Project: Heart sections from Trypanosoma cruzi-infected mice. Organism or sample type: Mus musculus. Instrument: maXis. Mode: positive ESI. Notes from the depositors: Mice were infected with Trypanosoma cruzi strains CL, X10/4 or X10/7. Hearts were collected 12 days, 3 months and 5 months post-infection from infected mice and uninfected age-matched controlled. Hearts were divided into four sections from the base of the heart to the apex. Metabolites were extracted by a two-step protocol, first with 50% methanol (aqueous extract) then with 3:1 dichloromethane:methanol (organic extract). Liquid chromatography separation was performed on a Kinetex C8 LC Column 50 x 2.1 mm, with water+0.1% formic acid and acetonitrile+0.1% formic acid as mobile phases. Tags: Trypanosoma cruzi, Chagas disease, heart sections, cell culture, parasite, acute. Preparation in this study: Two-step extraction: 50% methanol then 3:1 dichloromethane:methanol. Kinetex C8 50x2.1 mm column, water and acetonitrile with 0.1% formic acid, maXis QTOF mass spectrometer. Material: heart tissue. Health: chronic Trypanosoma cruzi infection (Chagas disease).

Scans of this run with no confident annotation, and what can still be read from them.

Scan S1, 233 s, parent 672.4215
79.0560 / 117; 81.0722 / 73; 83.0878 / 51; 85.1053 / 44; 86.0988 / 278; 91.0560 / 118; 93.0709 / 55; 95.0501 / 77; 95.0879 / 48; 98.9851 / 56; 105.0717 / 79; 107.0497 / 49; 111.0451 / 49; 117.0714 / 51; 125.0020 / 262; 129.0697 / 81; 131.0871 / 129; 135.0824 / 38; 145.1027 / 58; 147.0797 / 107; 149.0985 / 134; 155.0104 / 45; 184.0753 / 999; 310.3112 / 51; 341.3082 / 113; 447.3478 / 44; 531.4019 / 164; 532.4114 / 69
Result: Tentative composition C35H63NO9P+. (p = 0.76).
Fragment ions: m/z 93.0709 C7H9+; m/z 95.0501 C6H7O+; m/z 98.9851 H4O4P+; m/z 107.0497 C7H7O+; m/z 111.0451 C6H7O2+; m/z 129.0697 C10H9+; m/z 147.0797 C10H11O+; m/z 155.0104 C3H8O5P+; m/z 310.3112 C20H40NO+; m/z 341.3082 C24H39N+•; m/z 447.3478 C28H47O4+; m/z 532.4114 C29H59NO5P+

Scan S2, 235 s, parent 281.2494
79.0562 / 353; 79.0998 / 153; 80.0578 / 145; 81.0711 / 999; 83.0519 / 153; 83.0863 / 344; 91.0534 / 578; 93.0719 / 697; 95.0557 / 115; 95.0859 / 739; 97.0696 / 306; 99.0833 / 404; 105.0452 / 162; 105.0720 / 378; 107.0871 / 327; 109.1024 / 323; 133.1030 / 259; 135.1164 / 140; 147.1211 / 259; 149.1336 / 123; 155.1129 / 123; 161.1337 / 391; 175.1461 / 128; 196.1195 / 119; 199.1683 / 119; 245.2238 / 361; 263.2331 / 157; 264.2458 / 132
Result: Tentative composition C18H33O2+. Some main peaks are unassigned, so the spectrum may be mixed.

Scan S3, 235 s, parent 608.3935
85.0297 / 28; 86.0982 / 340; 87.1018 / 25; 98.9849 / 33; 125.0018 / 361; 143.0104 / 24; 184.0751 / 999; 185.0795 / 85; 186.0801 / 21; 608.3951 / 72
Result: Composition C30H59NO9P+; not identified further. Likely class: Glycerophospholipids. A better scan would help confirm this. (p = 0.95)

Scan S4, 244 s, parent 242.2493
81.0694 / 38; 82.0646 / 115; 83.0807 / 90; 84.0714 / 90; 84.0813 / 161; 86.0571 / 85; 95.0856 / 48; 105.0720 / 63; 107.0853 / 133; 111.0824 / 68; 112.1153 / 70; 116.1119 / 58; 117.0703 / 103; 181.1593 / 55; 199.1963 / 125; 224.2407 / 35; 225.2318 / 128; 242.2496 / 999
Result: Tentative composition C15H32NO+. A better scan would help confirm this.

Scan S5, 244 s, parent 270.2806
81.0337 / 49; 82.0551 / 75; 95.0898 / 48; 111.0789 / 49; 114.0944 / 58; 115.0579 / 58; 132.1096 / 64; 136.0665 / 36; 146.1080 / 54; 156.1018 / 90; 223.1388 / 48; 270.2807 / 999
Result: Tentative composition C17H36NO+. A better scan would help confirm this.

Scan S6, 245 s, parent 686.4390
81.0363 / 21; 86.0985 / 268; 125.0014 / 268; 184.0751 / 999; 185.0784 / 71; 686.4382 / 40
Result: Tentative composition C36H65NO9P+. A better scan would help confirm this. (p = 0.72)

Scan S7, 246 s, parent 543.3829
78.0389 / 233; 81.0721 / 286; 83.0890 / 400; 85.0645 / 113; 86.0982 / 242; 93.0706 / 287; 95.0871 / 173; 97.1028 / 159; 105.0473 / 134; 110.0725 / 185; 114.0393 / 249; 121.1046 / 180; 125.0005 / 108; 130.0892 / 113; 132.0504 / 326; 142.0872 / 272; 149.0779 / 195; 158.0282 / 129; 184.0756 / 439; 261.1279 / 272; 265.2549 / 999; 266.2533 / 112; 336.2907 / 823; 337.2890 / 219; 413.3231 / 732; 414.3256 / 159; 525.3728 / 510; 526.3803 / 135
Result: Mass differences fit H2O to 525.3728. Fragments with one fitting formula: 142.0872 C7H12NO2+, 93.0706 C7H9+. No confident formula. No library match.

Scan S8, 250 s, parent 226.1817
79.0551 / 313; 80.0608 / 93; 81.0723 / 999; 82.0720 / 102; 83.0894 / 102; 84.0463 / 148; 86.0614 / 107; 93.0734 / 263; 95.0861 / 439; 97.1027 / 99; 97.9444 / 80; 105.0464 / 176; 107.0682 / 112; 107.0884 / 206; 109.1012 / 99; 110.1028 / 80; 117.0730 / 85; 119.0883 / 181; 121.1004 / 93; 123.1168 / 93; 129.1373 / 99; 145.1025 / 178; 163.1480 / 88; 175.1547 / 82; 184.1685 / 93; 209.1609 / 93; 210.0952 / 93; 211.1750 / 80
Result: Composition C13H24NO2+; not identified further. A better scan would help confirm this. Some main peaks are unassigned, so the spectrum may be mixed.

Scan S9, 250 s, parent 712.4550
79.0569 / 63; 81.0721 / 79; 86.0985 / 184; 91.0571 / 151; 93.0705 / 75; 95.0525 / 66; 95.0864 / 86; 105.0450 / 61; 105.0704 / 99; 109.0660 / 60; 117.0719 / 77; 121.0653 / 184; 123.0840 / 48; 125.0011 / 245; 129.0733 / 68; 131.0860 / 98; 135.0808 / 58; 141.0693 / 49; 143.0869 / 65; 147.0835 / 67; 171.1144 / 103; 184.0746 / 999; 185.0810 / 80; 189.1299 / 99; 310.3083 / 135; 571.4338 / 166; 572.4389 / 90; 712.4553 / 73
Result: Tentative composition C38H67NO9P+. (p = 0.56).
Fragment ions: m/z 93.0705 C7H9+; m/z 95.0864 C7H11+; m/z 105.0704 C8H9+; m/z 121.0653 C8H9O+; m/z 131.0860 C10H11+; m/z 135.0808 C9H11O+; m/z 141.0693 C11H9+; m/z 712.4553 precursor

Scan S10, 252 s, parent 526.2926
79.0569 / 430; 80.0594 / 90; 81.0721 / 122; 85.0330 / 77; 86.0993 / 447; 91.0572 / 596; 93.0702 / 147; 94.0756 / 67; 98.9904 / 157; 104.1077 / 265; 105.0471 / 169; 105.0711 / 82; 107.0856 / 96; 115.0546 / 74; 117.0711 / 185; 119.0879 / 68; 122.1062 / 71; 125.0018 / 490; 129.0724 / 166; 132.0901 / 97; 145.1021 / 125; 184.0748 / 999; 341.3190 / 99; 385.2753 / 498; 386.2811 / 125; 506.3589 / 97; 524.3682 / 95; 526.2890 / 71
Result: Composition C27H45NO7P+; not identified further. A better scan would help confirm this.

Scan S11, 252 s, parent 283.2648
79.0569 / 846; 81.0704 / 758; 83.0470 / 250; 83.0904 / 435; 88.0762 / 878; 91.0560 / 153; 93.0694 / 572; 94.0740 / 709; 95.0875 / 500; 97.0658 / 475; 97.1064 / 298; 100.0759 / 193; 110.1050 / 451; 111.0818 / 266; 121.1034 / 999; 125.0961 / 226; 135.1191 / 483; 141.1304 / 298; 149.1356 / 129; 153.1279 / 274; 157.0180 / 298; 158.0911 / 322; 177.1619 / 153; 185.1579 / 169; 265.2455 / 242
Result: Tentative composition C18H35O2+. Some main peaks are unassigned, so the spectrum may be mixed.

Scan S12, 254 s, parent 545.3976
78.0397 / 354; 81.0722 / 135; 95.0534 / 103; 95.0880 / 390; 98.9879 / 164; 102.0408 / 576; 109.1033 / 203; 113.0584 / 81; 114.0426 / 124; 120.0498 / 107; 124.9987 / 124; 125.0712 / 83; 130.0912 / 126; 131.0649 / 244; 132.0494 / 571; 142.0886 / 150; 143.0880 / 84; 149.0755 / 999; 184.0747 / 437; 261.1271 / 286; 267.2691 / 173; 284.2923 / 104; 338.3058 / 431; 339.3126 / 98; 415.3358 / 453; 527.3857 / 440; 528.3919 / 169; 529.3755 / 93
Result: Mass differences fit H2O to 527.3857. Fragments with one fitting formula: 125.0712 C6H9N2O+. No confident formula. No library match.

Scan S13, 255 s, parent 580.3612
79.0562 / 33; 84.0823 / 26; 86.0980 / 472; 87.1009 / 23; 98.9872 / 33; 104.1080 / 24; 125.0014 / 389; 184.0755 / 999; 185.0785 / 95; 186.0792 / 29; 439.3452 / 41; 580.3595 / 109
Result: Tentatively the lipid PC 20:1;O (C28H54NO9P, [M+H]+). A better scan would help confirm this. (p = 0.65)

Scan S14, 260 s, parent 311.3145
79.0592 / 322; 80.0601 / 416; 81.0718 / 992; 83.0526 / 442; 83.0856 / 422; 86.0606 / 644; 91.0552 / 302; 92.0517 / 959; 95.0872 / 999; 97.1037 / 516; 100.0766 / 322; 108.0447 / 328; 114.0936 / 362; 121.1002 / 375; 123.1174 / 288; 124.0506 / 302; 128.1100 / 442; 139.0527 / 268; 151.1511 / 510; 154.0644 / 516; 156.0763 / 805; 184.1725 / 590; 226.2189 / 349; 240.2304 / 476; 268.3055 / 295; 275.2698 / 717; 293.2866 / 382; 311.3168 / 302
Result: Fragments with one fitting formula: 108.0447 C6H6NO+, 100.0766 C5H10NO+, 91.0552 C7H7+, 86.0606 C4H8NO+, 83.0856 C6H11+. Possible markers: 91.0552 (benzyl or tropylium). No confident formula. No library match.

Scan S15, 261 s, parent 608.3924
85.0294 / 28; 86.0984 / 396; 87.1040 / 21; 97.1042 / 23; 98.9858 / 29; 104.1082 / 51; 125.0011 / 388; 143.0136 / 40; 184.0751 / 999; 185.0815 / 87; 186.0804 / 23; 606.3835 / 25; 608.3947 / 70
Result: Composition C30H59NO9P+; not identified further. Likely class: Glycerophospholipids. A better scan would help confirm this. (p = 0.95)

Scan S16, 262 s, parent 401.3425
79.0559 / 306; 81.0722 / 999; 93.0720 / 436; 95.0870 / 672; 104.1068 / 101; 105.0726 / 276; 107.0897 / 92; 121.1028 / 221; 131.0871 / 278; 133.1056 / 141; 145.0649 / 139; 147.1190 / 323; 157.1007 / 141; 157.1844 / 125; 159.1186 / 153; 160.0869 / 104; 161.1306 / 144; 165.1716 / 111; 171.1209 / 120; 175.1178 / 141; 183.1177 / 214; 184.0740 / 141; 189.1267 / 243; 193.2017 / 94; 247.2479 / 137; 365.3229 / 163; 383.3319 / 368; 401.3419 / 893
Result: Composition C27H45O2+; not identified further. Some main peaks are unassigned, so the spectrum may be mixed.

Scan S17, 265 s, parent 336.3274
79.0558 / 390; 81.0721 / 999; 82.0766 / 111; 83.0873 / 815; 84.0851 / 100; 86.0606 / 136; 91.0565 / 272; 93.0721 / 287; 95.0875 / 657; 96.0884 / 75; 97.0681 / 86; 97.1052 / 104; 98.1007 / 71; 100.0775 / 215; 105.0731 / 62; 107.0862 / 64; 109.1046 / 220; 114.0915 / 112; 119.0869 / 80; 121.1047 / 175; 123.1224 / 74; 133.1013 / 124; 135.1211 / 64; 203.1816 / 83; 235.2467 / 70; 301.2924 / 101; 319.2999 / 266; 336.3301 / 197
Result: Composition C22H42NO+; not identified further. A better scan would help confirm this. Some main peaks are unassigned, so the spectrum may be mixed.

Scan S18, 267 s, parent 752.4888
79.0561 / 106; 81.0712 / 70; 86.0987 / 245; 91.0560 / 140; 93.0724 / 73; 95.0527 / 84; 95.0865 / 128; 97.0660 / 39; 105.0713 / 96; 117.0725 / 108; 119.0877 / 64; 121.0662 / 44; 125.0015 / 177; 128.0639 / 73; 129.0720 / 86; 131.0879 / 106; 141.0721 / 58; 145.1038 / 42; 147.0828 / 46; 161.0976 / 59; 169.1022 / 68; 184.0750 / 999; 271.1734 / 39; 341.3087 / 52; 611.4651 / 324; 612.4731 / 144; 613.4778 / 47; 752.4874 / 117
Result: Fragments with one fitting formula: 169.1022 C13H13+, 95.0865 C7H11+. No confident formula. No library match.

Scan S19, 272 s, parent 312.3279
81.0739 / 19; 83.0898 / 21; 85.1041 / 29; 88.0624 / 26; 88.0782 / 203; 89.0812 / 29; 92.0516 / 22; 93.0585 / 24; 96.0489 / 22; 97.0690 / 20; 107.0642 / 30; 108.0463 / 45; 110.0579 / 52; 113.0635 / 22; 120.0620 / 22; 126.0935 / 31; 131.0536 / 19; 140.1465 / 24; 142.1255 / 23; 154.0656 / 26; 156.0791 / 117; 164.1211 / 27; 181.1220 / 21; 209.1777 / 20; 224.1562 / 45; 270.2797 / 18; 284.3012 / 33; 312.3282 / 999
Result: Tentative composition C20H42NO+. A better scan would help confirm this.
